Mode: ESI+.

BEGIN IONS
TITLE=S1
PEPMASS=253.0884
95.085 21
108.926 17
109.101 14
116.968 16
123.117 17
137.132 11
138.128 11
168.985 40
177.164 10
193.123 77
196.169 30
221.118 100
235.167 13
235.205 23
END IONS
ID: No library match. No confident formula. Low-mass fragments fit 123.117 C9H15+, 109.101 C8H13+, 95.085 C7H11+. It comes off at 14.5 min.

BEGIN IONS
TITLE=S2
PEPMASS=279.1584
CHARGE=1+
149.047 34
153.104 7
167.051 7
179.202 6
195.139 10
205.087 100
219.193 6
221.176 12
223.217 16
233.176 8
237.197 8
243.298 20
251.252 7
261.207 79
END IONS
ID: Ion formula probably C16H23O4+. Some main peaks are unassigned, so the spectrum may be mixed. It comes off at 14.6 min.

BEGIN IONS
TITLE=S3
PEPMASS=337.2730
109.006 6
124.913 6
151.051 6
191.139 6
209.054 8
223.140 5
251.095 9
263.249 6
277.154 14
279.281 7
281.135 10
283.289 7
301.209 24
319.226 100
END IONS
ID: Composition C21H37O3+; not identified further. This scan alone may not settle the call. Some main peaks are unassigned, so the spectrum may be mixed. It comes off at 14.6 min.

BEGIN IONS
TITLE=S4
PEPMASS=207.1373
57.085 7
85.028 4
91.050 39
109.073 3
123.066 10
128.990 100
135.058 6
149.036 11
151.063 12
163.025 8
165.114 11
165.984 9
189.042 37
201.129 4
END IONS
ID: Composition C13H19O2+; not identified further. This scan alone may not settle the call. Some main peaks are unassigned, so the spectrum may be mixed. It comes off at 14.6 min.

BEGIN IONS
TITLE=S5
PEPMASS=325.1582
91.054 40 C7H7+
105.033 32 C7H5O+
105.070 16 C8H9+
203.107 13
205.101 61 C16H13+
229.101 27 C18H13+ (C6H8O lost)
234.104 13 C17H14O+•
247.112 23 C18H15O+ (C6H6 lost)
263.733 100
264.235 60
269.130 17
307.148 35 C24H19+ (H2O lost)
307.263 28
325.160 51 C24H21O+ precursor
END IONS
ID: Ion formula probably C24H21O+. It comes off at 14.8 min.

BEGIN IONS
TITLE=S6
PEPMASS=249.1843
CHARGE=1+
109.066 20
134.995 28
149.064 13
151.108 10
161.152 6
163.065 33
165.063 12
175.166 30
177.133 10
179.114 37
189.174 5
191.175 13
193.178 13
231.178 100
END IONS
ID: Ion formula probably C16H25O2+. This scan alone may not settle the call. Some main peaks are unassigned, so the spectrum may be mixed. It comes off at 14.8 min.

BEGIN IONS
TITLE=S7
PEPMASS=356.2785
103.075 3
121.065 17 C8H9O+
133.086 11
139.076 4
165.091 27 C10H13O2+
175.016 3
227.128 100 C12H19O4+
231.079 12
232.082 15
283.702 3
286.010 3
288.145 7
313.154 5
338.307 5
END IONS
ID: [M+NH4]+ of C20H34O4; best candidate, uncertain: CC(C)(C)CC(C)(C)c1ccc(OCCOCCOCCO)cc1. This scan alone may not settle the call. It comes off at 14.9 min.
Structure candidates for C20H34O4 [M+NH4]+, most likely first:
CC(C)(C)CC(C)(C)c1ccc(OCCOCCOCCO)cc1 (0.63)
CCCCCC(C)(C)c1ccc(OCCOCCOCCO)cc1 (0.03)
other (0.34)

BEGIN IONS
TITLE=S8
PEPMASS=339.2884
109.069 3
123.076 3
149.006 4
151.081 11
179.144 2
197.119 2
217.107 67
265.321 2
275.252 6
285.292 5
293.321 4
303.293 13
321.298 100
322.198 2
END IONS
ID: Composition C21H39O3+; not identified further. This scan alone may not settle the call. Some main peaks are unassigned, so the spectrum may be mixed. It comes off at 15.2 min.

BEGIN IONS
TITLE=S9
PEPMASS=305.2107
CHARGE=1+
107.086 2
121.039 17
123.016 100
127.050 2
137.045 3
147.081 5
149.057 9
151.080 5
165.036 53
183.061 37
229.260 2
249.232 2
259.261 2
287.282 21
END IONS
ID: Composition C19H29O3+; not identified further. This scan alone may not settle the call. Some main peaks are unassigned, so the spectrum may be mixed. It comes off at 15.3 min.

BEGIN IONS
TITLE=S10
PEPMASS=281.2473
95.085 53 C7H11+
104.992 34
109.101 62 C8H13+
121.102 24 C9H13+
123.117 55 C9H15+
149.133 23 C11H17+
151.149 24 C11H19+
223.206 31 C15H27O+ (C3H6O lost)
225.068 30
239.237 33 C16H31O+ (C2H2O lost)
245.226 30 C18H29+ (2 H2O lost)
263.238 58 C18H31O+ (H2O lost)
264.241 45
265.020 100
END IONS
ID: Composition C18H33O2+; not identified further. This scan alone may not settle the call. It comes off at 15.3 min.

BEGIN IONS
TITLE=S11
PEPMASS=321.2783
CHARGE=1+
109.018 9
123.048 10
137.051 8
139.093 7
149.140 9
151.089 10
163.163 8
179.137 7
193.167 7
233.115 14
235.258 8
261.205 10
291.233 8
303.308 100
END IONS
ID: Composition C21H37O2+; not identified further. This scan alone may not settle the call. Some main peaks are unassigned, so the spectrum may be mixed. It comes off at 15.7 min.

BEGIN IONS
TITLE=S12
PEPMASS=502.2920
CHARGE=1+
361.299 100 C23H39NO2+•
443.328 1
484.313 11
485.392 21
END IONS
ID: Ion formula probably C25H45NO7P+. This scan alone may not settle the call. It comes off at 15.9 min.
Structure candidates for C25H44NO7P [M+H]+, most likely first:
GP-NAE 20:4, CCCCCC=CCC=CCC=CCC=CCCCC(=O)NCCOP(=O)(O)OCC(O)CO (0.22)
other (0.78)

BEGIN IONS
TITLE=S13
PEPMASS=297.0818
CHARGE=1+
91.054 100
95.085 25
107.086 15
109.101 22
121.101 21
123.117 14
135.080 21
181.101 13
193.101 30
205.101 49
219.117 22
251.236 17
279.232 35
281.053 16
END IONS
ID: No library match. No confident formula. Low-mass fragments fit 95.085 C7H11+, 91.054 C7H7+. Commonly read as 91.054 (benzyl or tropylium), though other structures fit. It comes off at 16.1 min.

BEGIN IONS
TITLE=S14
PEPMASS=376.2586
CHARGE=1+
259.144 1 C15H19N2O2+
274.168 1
275.172 1
291.194 13 C16H25N3O2+•
292.198 8
293.186 2 C16H25N2O3+ (C5H9N lost)
302.186 1 C17H24N3O2+ (C4H10O lost)
318.180 1 C17H24N3O3+ (C4H10 lost)
319.184 1
358.248 1 C21H32N3O2+ (H2O lost)
376.259 100 C21H34N3O3+ precursor
END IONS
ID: [M+H]+ of C21H33N3O3; best candidate, uncertain: CC(C)(C)C(=O)Nc1cc(NC(=O)C(C)(C)C)cc(NC(=O)C(C)(C)C)c1. It comes off at 16.2 min.
Structure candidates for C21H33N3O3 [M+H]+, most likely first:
CC(C)(C)C(=O)Nc1cc(NC(=O)C(C)(C)C)cc(NC(=O)C(C)(C)C)c1 (0.53)
CC(C)(C)C(=O)Nc1ccc(NC(=O)C(C)(C)C)c(NC(=O)C(C)(C)C)c1 (0.07)
CCC1C=CCCC2(CC3CCC4CC5(NC(=N2)N34)OC(C)CCC5O)O1 (0.03)
other (0.37)

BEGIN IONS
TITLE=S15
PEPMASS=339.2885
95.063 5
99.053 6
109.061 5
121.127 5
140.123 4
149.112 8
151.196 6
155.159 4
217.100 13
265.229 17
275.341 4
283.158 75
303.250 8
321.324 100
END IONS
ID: Composition C21H39O3+; not identified further. This scan alone may not settle the call. Some main peaks are unassigned, so the spectrum may be mixed. It comes off at 16.3 min.

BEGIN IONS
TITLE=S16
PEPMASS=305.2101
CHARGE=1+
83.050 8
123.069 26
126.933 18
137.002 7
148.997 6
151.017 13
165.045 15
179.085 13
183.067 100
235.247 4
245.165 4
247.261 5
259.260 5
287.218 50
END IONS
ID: Composition C19H29O3+; not identified further. This scan alone may not settle the call. Some main peaks are unassigned, so the spectrum may be mixed. It comes off at 16.4 min.

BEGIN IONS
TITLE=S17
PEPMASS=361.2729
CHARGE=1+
91.054 22 C7H7+
93.070 23 C7H9+
95.085 43 C7H11+
105.070 24 C8H9+
107.086 21 C8H11+
109.101 27 C8H13+
119.085 35 C9H11+
121.101 24 C9H13+
129.055 33 C6H9O3+
133.101 31 C10H13+
135.116 18 C10H15+
149.060 25 C9H9O2+
203.179 31 C15H23+
315.157 100
END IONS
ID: Composition C23H37O3+; not identified further. It comes off at 16.6 min.

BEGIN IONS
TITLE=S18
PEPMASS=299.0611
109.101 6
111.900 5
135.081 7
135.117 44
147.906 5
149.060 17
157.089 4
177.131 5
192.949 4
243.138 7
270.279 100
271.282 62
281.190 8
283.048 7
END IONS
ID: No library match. No confident formula. Low-mass fragments fit 135.081 C9H11O+. It comes off at 16.7 min.

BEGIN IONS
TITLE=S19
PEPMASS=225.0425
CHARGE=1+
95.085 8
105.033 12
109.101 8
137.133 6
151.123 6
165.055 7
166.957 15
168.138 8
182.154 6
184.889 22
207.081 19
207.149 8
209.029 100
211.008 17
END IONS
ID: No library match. No confident formula. It comes off at 16.7 min.

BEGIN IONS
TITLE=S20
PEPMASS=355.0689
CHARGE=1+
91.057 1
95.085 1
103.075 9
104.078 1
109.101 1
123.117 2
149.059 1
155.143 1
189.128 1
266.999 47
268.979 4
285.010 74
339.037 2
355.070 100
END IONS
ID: Likely siloxane background ion. It comes off at 16.8 min.

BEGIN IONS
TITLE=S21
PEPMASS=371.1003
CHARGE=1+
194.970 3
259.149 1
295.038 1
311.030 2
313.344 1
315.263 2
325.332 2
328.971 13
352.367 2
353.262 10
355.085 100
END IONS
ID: Likely siloxane background ion. This scan alone may not settle the call. It comes off at 16.8 min.

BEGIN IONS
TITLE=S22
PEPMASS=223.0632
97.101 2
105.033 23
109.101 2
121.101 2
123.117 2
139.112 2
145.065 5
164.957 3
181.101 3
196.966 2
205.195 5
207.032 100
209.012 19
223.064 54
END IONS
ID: Likely siloxane background ion. It comes off at 16.8 min.

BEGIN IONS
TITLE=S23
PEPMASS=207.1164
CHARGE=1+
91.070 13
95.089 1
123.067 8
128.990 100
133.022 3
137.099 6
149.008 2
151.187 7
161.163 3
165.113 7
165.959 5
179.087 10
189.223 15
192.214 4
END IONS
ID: Composition C16H15+; not identified further. This scan alone may not settle the call. Some main peaks are unassigned, so the spectrum may be mixed. It comes off at 17.0 min.

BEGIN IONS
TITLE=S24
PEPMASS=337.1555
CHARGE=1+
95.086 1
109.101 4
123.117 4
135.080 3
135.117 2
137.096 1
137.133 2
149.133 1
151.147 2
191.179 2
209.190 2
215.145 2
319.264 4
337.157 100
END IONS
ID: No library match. No confident formula. Low-mass fragments fit 149.133 C11H17+, 137.133 C10H17+, 135.117 C10H15+, 135.080 C9H11O+, 123.117 C9H15+, 109.101 C8H13+, 95.086 C7H11+. It comes off at 17.1 min.

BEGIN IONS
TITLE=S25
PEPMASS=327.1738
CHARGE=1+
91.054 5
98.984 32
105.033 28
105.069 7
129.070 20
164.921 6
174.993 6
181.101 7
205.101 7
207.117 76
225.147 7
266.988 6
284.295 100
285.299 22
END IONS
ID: Ion formula probably C24H23O+. It comes off at 17.4 min.

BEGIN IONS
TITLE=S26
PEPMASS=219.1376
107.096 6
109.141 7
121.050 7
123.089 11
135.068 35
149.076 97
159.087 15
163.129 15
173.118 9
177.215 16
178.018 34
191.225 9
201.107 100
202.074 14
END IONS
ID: Composition C14H19O2+; not identified further. This scan alone may not settle the call. Some main peaks are unassigned, so the spectrum may be mixed. It comes off at 17.4 min.

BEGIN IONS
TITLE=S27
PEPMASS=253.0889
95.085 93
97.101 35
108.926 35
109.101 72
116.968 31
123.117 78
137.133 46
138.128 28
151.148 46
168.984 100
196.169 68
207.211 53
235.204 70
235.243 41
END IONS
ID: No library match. No confident formula. Low-mass fragments fit 123.117 C9H15+, 109.101 C8H13+, 97.101 C7H13+, 95.085 C7H11+. It comes off at 17.4 min.

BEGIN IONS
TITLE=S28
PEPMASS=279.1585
95.085 21 C7H11+
109.101 34 C8H13+
121.101 19 C9H13+
123.116 21 C9H15+
135.117 18 C10H15+
137.132 22 C10H17+
139.075 14 C8H11O2+
149.023 100 C8H5O3+
181.123 15 C11H17O2+ (C5H6O2 lost)
213.128 13 C15H17O+ (CH6O3 lost)
221.191 17
243.210 20
261.222 76
262.223 13
END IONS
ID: C16H23O4+; most likely C16H22O4 as [M+H]+. No structure assigned. It comes off at 17.6 min.
Structure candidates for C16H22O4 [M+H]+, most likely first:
Dibutyl phthalate, CCCCOC(=O)c1ccccc1C(=O)OCCCC (0.30)
Diisobutyl phthalate, CC(C)COC(=O)c1ccccc1C(=O)OCC(C)C (0.10)
MEHP, CCCCC(CC)COC(=O)c1ccccc1C(=O)O (0.04)
other (0.56)

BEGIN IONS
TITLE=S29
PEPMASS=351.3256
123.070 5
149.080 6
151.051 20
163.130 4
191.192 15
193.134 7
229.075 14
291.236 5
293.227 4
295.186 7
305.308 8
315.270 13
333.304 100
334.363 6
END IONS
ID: Ion formula probably C23H43O2+. This scan alone may not settle the call. Some main peaks are unassigned, so the spectrum may be mixed. It comes off at 18.0 min.

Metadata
Species: Homo sapiens
Mass spectrometer: LTQ Orbitrap Velos
Time: 0 hours
Treatment: icMERS-CoV infection
Material: Calu-3 2B4 cells
Method: lipidomics, positive mode
Study: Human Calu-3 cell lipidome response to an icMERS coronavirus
